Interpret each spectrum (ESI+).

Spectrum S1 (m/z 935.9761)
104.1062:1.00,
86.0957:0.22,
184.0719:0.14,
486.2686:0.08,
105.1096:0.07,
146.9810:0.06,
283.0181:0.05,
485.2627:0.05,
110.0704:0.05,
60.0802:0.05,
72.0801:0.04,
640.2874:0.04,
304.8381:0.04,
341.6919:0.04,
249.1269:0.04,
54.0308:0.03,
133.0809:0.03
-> Low-mass fragments fit 110.0704 C5H8N3+, 104.1062 C5H14NO+, 86.0957 C5H12N+. Possible markers: 104.1062 (choline). No formula scored well. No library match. Observed at 798 s.

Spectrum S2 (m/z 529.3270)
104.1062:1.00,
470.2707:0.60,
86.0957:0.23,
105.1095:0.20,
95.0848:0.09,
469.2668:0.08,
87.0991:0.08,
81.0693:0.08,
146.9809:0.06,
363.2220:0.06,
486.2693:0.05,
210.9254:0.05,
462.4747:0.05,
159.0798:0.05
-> Low-mass fragments fit 104.1062 C5H14NO+, 95.0848 C7H11+, 86.0957 C5H12N+, 81.0693 C6H9+. Possible markers: 104.1062 (choline), 86.0957 (leucine or isoleucine immonium). No formula scored well. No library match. Observed at 809 s.

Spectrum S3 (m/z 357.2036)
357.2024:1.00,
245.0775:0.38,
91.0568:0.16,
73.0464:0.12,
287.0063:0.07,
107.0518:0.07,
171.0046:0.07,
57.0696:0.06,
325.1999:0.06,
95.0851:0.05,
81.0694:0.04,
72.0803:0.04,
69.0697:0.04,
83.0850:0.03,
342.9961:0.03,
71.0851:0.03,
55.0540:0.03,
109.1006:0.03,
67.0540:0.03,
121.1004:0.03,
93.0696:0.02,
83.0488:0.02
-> Low-mass fragments fit 121.1004 C9H13+, 109.1006 C8H13+, 95.0851 C7H11+, 93.0696 C7H9+, 83.0850 C6H11+, 83.0488 C5H7O+, 81.0694 C6H9+, 72.0803 C4H10N+, 71.0851 C5H11+, 69.0697 C5H9+, 67.0540 C5H7+, 57.0696 C4H9+, 55.0540 C4H7+. No formula scored well. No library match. Observed at 810 s.

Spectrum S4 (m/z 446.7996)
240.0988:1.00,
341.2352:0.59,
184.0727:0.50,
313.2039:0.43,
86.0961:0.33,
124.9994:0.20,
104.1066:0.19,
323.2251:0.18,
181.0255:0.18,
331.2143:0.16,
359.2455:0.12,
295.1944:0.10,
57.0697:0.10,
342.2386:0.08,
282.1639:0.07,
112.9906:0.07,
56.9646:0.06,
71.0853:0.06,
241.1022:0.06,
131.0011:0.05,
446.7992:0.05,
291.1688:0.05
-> Low-mass fragments fit 104.1066 C5H14NO+, 86.0961 C5H12N+, 71.0853 C5H11+, 57.0697 C4H9+. Possible markers: 104.1066 (choline). No formula scored well. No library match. Observed at 813 s.

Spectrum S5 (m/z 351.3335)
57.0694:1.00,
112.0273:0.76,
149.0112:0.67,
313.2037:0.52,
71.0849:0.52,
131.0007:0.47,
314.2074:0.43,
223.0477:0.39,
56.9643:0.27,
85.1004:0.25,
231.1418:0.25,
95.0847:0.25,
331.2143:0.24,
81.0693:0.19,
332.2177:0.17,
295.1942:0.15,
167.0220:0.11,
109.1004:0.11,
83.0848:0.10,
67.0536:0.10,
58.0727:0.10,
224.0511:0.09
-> Low-mass fragments fit 109.1004 C8H13+, 95.0847 C7H11+, 85.1004 C6H13+, 83.0848 C6H11+, 81.0693 C6H9+, 71.0849 C5H11+, 67.0536 C5H7+, 57.0694 C4H9+. No formula scored well. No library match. Observed at 821 s.

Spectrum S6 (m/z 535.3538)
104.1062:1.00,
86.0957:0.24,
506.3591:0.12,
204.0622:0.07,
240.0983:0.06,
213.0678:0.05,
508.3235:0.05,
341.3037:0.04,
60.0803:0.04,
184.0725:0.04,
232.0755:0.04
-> Low-mass fragments fit 104.1062 C5H14NO+, 86.0957 C5H12N+. Possible markers: 104.1062 (choline). No formula scored well. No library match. Observed at 823 s.

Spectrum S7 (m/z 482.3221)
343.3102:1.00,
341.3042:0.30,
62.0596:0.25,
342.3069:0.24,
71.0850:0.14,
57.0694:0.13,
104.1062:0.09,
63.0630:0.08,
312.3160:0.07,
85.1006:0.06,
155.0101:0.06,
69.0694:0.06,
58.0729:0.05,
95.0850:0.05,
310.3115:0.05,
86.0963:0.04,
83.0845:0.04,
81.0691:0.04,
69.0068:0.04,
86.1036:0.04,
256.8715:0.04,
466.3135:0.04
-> [M+H]+ of C23H48NO7P; a weak lead is CCCCCCCCCCCCCC(=O)OC(COCCCC)COP(=O)(O)OCCN or something close to it. Observed at 824 s.
Peak formulas, by exact mass: 57.0694 C4H9+; 62.0596 C2H8NO+; 69.0694 C5H9+; 71.0850 C5H11+; 81.0691 C6H9+; 83.0845 C6H11+; 85.1006 C6H13+; 86.0963 C5H12N+; 95.0850 C7H11+; 104.1062 C5H14NO+; 155.0101 C3H8O5P+

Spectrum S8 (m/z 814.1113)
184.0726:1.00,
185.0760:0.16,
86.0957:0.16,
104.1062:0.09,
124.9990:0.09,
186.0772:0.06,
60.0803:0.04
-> Low-mass fragments fit 104.1062 C5H14NO+, 86.0957 C5H12N+. No formula scored well. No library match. Observed at 824 s.

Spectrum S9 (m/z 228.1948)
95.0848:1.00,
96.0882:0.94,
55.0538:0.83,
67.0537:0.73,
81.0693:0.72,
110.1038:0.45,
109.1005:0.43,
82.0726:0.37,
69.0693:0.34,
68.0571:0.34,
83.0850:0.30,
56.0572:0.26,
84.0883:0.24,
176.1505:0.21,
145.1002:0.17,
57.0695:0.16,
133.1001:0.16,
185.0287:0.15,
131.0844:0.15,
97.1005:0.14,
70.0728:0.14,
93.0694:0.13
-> Ion formula probably C13H26NO2+. Observed at 835 s.
Peak formulas, by exact mass: 55.0538 C4H7+ (C9H19NO2 lost); 57.0695 C4H9+ (C9H17NO2 lost); 67.0537 C5H7+ (C8H19NO2 lost); 69.0693 C5H9+ (C8H17NO2 lost); 81.0693 C6H9+ (C7H17NO2 lost); 83.0850 C6H11+ (C7H15NO2 lost); 93.0694 C7H9+ (C6H17NO2 lost); 95.0848 C7H11+ (C6H15NO2 lost); 97.1005 C7H13+ (C6H13NO2 lost); 109.1005 C8H13+ (C5H13NO2 lost); 133.1001 C10H13+ (C3H13NO2 lost)

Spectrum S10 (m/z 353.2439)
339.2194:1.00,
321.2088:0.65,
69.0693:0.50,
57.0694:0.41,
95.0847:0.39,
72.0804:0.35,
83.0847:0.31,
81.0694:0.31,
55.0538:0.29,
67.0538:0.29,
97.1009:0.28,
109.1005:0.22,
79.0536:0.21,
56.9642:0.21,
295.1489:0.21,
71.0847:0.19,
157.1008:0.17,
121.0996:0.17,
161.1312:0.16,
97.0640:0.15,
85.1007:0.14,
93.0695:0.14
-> The ion is C22H34NaO2+. Another ion of the same compound would help confirm this. Observed at 844 s.
Peak formulas, by exact mass: 55.0538 C4H7+; 57.0694 C4H9+; 67.0538 C5H7+; 69.0693 C5H9+; 71.0847 C5H11+; 79.0536 C6H7+; 81.0694 C6H9+; 83.0847 C6H11+; 85.1007 C6H13+; 93.0695 C7H9+; 95.0847 C7H11+; 97.0640 C6H9O+; 97.1009 C7H13+; 109.1005 C8H13+; 121.0996 C9H13+; 157.1008 C12H13+ (C10H21NaO2 lost); 161.1312 C12H17+ (C10H17NaO2 lost)

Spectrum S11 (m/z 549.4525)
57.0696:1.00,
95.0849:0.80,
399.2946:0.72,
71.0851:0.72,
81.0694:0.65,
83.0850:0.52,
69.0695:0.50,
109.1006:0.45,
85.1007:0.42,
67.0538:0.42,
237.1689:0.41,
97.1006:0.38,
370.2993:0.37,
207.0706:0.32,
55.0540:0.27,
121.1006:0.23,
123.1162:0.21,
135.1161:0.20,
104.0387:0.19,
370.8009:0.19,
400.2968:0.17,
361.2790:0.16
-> Low-mass fragments fit 135.1161 C10H15+, 123.1162 C9H15+, 121.1006 C9H13+, 109.1006 C8H13+, 97.1006 C7H13+, 95.0849 C7H11+, 85.1007 C6H13+, 83.0850 C6H11+, 81.0694 C6H9+, 71.0851 C5H11+, 69.0695 C5H9+, 67.0538 C5H7+, 57.0696 C4H9+, 55.0540 C4H7+. No formula scored well. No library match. Observed at 855 s.

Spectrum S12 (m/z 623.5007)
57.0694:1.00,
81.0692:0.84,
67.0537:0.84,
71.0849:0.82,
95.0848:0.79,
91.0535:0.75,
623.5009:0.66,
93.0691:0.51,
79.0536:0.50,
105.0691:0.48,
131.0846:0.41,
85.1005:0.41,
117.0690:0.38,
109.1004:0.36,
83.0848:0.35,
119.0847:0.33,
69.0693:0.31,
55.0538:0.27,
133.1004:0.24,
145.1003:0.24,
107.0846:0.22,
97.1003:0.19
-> Ion formula probably C41H67O4+. Observed at 855 s.
Peak formulas, by exact mass: 55.0538 C4H7+; 57.0694 C4H9+; 67.0537 C5H7+; 69.0693 C5H9+; 71.0849 C5H11+; 79.0536 C6H7+; 81.0692 C6H9+; 83.0848 C6H11+; 85.1005 C6H13+; 91.0535 C7H7+; 93.0691 C7H9+; 95.0848 C7H11+; 97.1003 C7H13+; 105.0691 C8H9+; 107.0846 C8H11+; 109.1004 C8H13+; 117.0690 C9H9+; 119.0847 C9H11+; 131.0846 C10H11+; 133.1004 C10H13+; 145.1003 C11H13+; 623.5009 C41H67O4+ (precursor)

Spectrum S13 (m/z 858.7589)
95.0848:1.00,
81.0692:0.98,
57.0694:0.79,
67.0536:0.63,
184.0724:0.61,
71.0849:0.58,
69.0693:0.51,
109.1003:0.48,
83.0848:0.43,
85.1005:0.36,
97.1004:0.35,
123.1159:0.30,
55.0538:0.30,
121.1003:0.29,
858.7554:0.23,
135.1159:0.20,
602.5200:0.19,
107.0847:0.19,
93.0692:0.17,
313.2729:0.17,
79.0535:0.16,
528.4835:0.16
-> Low-mass fragments fit 135.1159 C10H15+, 123.1159 C9H15+, 121.1003 C9H13+, 109.1003 C8H13+, 107.0847 C8H11+, 97.1004 C7H13+, 95.0848 C7H11+, 93.0692 C7H9+, 85.1005 C6H13+, 83.0848 C6H11+, 81.0692 C6H9+, 79.0535 C6H7+, 71.0849 C5H11+, 69.0693 C5H9+, 67.0536 C5H7+, 57.0694 C4H9+, 55.0538 C4H7+. No formula scored well. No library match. Observed at 855 s.

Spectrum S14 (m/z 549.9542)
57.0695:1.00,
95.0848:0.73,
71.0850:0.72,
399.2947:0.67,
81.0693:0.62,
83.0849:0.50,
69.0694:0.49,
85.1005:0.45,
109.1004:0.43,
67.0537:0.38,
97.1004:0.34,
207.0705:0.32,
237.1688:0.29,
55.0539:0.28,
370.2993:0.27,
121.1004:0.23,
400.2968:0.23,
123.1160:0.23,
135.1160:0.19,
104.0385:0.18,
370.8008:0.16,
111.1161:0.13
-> Low-mass fragments fit 135.1160 C10H15+, 123.1160 C9H15+, 121.1004 C9H13+, 111.1161 C8H15+, 109.1004 C8H13+, 97.1004 C7H13+, 95.0848 C7H11+, 85.1005 C6H13+, 83.0849 C6H11+, 81.0693 C6H9+, 71.0850 C5H11+, 69.0694 C5H9+, 67.0537 C5H7+, 57.0695 C4H9+, 55.0539 C4H7+. No formula scored well. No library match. Observed at 856 s.

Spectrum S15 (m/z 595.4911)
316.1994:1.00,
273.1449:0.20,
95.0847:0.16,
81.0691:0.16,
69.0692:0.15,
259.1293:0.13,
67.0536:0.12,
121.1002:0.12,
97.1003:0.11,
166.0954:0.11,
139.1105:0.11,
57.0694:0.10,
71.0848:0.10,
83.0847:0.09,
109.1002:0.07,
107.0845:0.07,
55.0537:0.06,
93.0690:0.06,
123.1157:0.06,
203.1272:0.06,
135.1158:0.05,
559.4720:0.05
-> Ion formula probably C36H67O6+. This scan alone may not settle the call. Some main peaks are unassigned, so the spectrum may be mixed. Observed at 856 s.

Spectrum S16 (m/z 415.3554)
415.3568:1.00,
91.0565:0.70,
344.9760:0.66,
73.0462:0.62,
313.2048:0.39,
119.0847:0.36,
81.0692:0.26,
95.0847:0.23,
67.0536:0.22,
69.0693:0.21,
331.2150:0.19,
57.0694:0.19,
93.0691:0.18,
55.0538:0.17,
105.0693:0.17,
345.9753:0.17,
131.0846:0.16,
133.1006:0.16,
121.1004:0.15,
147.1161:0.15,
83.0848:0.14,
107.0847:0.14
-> Low-mass fragments fit 147.1161 C11H15+, 133.1006 C10H13+, 131.0846 C10H11+, 121.1004 C9H13+, 119.0847 C9H11+, 107.0847 C8H11+, 105.0693 C8H9+, 95.0847 C7H11+, 93.0691 C7H9+, 83.0848 C6H11+, 81.0692 C6H9+, 69.0693 C5H9+, 67.0536 C5H7+, 57.0694 C4H9+, 55.0538 C4H7+. No formula scored well. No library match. Observed at 859 s.

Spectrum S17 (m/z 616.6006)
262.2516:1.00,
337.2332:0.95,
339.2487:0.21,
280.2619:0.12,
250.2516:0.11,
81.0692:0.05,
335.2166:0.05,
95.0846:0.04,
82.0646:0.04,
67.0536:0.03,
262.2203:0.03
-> Likely the lipid Cer 41:2;O2 (C41H79NO3, [M+H-H2O]+). Observed at 861 s.
Peak formulas, by exact mass: 81.0692 C6H9+; 95.0846 C7H11+; 250.2516 C17H32N+; 262.2516 C18H32N+; 280.2619 C18H34NO+

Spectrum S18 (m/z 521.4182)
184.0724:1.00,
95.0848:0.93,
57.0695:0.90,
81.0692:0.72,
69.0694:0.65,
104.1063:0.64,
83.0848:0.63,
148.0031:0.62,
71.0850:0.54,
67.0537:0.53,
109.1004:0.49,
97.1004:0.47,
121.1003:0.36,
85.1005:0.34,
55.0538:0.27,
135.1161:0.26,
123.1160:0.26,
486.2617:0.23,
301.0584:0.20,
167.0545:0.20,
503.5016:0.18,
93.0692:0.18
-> Low-mass fragments fit 135.1161 C10H15+, 123.1160 C9H15+, 121.1003 C9H13+, 109.1004 C8H13+, 104.1063 C5H14NO+, 97.1004 C7H13+, 95.0848 C7H11+, 93.0692 C7H9+, 85.1005 C6H13+, 83.0848 C6H11+, 81.0692 C6H9+, 71.0850 C5H11+, 69.0694 C5H9+, 67.0537 C5H7+, 57.0695 C4H9+, 55.0538 C4H7+. Possible markers: 104.1063 (choline). No formula scored well. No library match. Observed at 861 s.

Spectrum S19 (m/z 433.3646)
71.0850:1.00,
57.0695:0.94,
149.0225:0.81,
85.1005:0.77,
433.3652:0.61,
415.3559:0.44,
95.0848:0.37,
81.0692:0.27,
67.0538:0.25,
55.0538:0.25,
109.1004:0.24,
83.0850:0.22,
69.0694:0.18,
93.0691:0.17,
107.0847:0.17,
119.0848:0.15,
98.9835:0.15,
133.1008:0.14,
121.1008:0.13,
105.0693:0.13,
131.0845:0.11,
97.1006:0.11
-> Low-mass fragments fit 133.1008 C10H13+, 131.0845 C10H11+, 121.1008 C9H13+, 119.0848 C9H11+, 109.1004 C8H13+, 107.0847 C8H11+, 105.0693 C8H9+, 97.1006 C7H13+, 95.0848 C7H11+, 93.0691 C7H9+, 85.1005 C6H13+, 83.0850 C6H11+, 81.0692 C6H9+, 71.0850 C5H11+, 69.0694 C5H9+, 67.0538 C5H7+, 57.0695 C4H9+, 55.0538 C4H7+. No formula scored well. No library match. Observed at 864 s.

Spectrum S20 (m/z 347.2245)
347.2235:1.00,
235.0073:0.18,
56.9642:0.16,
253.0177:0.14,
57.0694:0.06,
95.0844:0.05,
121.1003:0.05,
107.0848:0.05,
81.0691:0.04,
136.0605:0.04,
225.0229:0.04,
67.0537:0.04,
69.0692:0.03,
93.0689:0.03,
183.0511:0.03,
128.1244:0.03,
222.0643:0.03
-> Low-mass fragments fit 136.0605 C5H6N5+, 121.1003 C9H13+, 107.0848 C8H11+, 95.0844 C7H11+, 93.0689 C7H9+, 81.0691 C6H9+, 69.0692 C5H9+, 67.0537 C5H7+, 57.0694 C4H9+. Possible markers: 136.0605 (protonated adenine). No formula scored well. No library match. Observed at 868 s.

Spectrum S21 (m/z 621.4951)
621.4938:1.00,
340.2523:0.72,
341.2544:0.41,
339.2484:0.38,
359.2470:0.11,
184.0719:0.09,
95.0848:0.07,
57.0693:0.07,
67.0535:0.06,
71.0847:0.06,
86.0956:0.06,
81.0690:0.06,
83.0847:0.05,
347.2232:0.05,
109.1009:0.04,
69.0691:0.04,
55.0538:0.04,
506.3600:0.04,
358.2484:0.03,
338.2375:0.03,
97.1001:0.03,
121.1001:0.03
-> Low-mass fragments fit 109.1009 C8H13+, 95.0848 C7H11+, 86.0956 C5H12N+, 83.0847 C6H11+, 81.0690 C6H9+, 71.0847 C5H11+, 69.0691 C5H9+, 67.0535 C5H7+, 57.0693 C4H9+, 55.0538 C4H7+. No formula scored well. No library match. Observed at 868 s.

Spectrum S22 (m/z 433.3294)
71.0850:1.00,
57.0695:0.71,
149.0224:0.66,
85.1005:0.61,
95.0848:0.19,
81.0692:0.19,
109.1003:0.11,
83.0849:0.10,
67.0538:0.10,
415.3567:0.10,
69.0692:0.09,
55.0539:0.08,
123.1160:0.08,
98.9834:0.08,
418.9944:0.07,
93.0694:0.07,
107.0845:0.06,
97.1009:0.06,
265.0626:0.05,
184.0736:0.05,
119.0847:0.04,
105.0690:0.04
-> [M+H]+ of C27H44O4; a weak lead is CCCCCCCCCCOC(=O)c1ccccc1C(=O)OCCC(C)CC(C)(C)C or something close to it. Observed at 882 s.
Peak formulas, by exact mass: 55.0539 C4H7+; 57.0695 C4H9+; 67.0538 C5H7+; 69.0692 C5H9+; 71.0850 C5H11+; 81.0692 C6H9+; 83.0849 C6H11+; 85.1005 C6H13+; 93.0694 C7H9+; 95.0848 C7H11+; 97.1009 C7H13+; 105.0690 C8H9+; 107.0845 C8H11+; 109.1003 C8H13+; 119.0847 C9H11+; 123.1160 C9H15+; 149.0224 C8H5O3+

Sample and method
Source: Homo sapiens
MS platform: Orbitrap Fusion Lumos
Method: C18 HSS T3, positive mode
Material: plasma (NIST SRM 1950)
Extract: cold ethanol protein precipitation
Dataset: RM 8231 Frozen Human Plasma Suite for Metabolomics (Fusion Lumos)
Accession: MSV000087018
